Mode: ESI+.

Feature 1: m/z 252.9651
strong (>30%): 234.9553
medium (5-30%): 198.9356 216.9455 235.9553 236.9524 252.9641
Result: Reads as inorganic or metal-containing ion. RT 0.0 min.

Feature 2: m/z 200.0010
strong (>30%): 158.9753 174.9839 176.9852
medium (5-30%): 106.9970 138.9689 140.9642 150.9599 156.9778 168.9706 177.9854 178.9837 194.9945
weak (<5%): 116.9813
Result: Reads as inorganic or metal-containing ion. RT 0.0 min.

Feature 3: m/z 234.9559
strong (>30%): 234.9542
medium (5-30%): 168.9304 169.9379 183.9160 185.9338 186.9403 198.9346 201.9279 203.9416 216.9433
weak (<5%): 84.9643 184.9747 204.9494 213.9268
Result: Reads as inorganic or metal-containing ion. RT 0.0 min.

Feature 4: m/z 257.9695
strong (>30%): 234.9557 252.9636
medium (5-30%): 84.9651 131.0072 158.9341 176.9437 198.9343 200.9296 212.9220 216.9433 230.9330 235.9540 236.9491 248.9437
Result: Reads as inorganic or metal-containing ion. RT 0.1 min.

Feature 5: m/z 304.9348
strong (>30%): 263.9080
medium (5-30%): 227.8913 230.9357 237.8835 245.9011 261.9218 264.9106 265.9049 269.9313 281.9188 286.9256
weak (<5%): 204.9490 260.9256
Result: Reads as inorganic or metal-containing ion. RT 0.1 min.

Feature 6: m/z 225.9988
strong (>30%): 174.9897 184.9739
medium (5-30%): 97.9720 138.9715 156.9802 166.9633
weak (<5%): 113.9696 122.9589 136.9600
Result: Reads as inorganic or metal-containing ion. RT 0.1 min.

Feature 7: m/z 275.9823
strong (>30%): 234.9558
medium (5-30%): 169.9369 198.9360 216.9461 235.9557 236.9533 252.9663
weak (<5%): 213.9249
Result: Reads as inorganic or metal-containing ion. RT 0.2 min.

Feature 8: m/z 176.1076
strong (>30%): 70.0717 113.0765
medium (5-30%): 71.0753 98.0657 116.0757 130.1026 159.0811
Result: Best ion formula, uncertain: C11H14NO+. This ion alone may not settle the call. Much of the strong signal is not assigned to this ion. RT 0.3 min.

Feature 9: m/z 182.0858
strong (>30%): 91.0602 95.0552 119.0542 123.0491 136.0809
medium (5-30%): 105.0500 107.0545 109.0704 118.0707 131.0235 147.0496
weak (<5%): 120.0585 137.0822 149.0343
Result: Precursor loses CH2O2 to 136.0809, C2H5NO2 to 107.0545. No confident formula. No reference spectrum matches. RT 0.4 min.

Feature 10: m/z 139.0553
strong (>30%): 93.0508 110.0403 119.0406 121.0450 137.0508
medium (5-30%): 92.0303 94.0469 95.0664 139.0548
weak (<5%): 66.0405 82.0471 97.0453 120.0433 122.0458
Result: Precursor loses H2O to 121.0450, CO2 to 95.0664, CH2O2 to 93.0508. No confident formula. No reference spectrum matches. RT 0.4 min.

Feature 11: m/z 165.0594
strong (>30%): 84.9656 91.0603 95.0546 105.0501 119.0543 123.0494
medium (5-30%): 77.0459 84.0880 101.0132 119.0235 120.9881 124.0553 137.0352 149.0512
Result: Reads as inorganic or metal-containing ion. This scan alone may not settle the call. RT 0.4 min.

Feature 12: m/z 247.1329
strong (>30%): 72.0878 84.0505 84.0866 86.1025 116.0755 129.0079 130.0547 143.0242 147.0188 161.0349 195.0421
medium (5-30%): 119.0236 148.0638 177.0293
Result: Best ion formula, uncertain: C15H19O3+. This spectrum alone may not be enough to confirm it. Much of the strong signal is not assigned to this ion. RT 0.4 min.

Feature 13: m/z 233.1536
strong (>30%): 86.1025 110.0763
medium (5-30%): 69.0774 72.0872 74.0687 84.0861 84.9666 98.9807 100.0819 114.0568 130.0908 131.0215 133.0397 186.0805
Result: No confident formula. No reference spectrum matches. RT 0.5 min.

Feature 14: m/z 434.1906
strong (>30%): 169.1017 [C13H13+] 434.1914 [C17H32N5O4S2+ precursor]
medium (5-30%): 86.1025 110.0757 127.0921 129.1069 147.1167 [C11H15+] 201.0750 [C13H13S+] 257.1986 [C12H25N4O2+] 306.1345 [C12H24N3O2S2+] 323.1602 [C12H27N4O2S2+] 374.1745 392.1827 [C15H30N5O3S2+ (loss of C2H2O)] 416.1813 [C17H30N5O3S2+ (loss of H2O)]
Result: Ion C17H32N5O4S2+, likely [M+H]+ of C17H31N5O4S2; structure open. This scan alone may not settle the call. RT 0.6 min.

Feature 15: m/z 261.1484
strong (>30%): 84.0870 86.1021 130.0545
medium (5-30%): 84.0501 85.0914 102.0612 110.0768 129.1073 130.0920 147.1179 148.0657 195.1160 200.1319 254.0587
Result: Best ion formula, uncertain: C11H21N2O5+. This scan alone may not settle the call. Much of the strong signal is not assigned to this ion. RT 0.6 min.

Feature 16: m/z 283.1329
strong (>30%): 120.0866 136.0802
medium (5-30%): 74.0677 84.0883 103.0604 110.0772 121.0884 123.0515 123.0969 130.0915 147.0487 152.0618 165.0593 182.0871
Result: Best ion formula, uncertain: C13H19N2O5+. This scan alone may not settle the call. RT 0.7 min.

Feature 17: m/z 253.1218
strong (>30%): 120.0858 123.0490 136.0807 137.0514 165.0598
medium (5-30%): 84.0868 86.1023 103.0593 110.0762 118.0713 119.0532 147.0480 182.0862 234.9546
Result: Formula candidates: C9H21N2O4S+ (score 0.12, explains 72%). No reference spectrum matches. RT 0.7 min.

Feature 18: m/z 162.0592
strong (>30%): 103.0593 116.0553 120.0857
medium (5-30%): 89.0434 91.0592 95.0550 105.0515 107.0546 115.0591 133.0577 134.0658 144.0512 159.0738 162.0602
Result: Best ion formula, uncertain: C6H12NO2S+. This scan alone may not settle the call. RT 0.7 min.

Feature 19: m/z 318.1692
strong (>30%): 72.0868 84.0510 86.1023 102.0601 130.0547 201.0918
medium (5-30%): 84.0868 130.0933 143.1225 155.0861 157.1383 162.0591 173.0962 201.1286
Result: Best ion formula, uncertain: C13H24N3O6+. This scan alone may not settle the call. Much of the strong signal is not assigned to this ion. RT 0.7 min.

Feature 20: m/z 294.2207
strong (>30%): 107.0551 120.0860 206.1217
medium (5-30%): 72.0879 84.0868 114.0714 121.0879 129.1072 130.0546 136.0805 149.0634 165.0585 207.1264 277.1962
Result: Best ion formula, uncertain: C16H28N3O2+. Much of the strong signal is not assigned to this ion. RT 0.8 min.

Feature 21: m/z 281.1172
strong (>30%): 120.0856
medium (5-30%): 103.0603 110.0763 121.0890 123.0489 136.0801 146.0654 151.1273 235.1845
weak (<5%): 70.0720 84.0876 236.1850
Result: Formula candidates: C10H21N2O5S+ (score 0.12, explains 42%). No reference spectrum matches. RT 0.9 min.

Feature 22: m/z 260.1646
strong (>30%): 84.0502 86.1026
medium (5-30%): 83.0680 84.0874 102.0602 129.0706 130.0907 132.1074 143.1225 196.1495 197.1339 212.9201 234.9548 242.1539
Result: Precursor loses H2O to 242.1539, CH2O2 + H2O to 196.1495. By mass alone: 129.0706 C10H9+. No confident formula. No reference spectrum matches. RT 1.0 min.

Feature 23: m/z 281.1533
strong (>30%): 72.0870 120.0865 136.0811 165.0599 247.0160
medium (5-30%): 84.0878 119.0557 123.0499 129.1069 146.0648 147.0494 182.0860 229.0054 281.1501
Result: Best ion formula, uncertain: C14H21N2O4+. Much of the strong signal is not assigned to this ion. RT 1.1 min.

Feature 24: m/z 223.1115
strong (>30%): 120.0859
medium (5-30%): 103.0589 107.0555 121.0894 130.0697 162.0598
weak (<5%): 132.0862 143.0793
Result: Formula candidates: C8H19N2O3S+ (score 0.67, explains 62%). If right, neutral C8H18N2O3S, [M+H]+. If C8H19N2O3S+: peaks explained: 162.0598 C6H12NO2S+, 132.0862 C6H14NS+, 130.0697 C6H12NS+, 120.0859 C5H14NS+, 103.0589 C5H11S+. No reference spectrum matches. RT 1.1 min.

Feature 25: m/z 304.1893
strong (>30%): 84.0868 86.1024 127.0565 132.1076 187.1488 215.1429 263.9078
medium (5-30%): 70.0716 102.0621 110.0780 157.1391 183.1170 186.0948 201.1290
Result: Best ion formula, uncertain: C13H26N3O5+. This scan alone may not settle the call. Much of the strong signal is not assigned to this ion. RT 1.1 min.

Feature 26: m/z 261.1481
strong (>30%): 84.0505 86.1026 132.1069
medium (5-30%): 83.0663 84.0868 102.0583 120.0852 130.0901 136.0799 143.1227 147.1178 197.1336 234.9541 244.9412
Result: Best ion formula, uncertain: C11H21N2O5+. This scan alone may not settle the call. Much of the strong signal is not assigned to this ion. RT 1.2 min.

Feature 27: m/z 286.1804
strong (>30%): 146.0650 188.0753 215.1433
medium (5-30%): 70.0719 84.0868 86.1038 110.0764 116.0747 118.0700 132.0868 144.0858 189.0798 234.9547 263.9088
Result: No confident formula. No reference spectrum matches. RT 1.2 min.

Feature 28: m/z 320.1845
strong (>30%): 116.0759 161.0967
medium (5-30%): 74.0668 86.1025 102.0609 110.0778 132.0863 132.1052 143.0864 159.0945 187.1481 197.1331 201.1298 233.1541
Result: By mass alone: 143.0864 C11H11+. Formula candidates: C15H31NO2PS+ (score 0.08, explains 77%). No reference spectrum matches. RT 1.5 min.

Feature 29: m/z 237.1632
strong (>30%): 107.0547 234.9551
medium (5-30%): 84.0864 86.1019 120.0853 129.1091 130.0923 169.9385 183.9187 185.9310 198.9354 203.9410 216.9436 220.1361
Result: Best ion formula, uncertain: C13H21N2O2+. This spectrum alone may not be enough to confirm it. Much of the strong signal is not assigned to this ion. RT 1.5 min.

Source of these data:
Sample origin: Mus musculus
Acquired on: impact
Preparation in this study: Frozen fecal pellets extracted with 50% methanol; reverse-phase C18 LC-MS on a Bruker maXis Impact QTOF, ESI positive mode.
Extract: 50% methanol
Method: LC-MS C18 positive ESI, maXis Impact
Treatment: uninfected control
Latitude and longitude as deposited: 32.84 N, 117.26 W
Health: healthy
Material: feces
Infection phase: post
Time: day 24 post-infection
Tags: Chagas, fecal, Trypanosoma cruzi
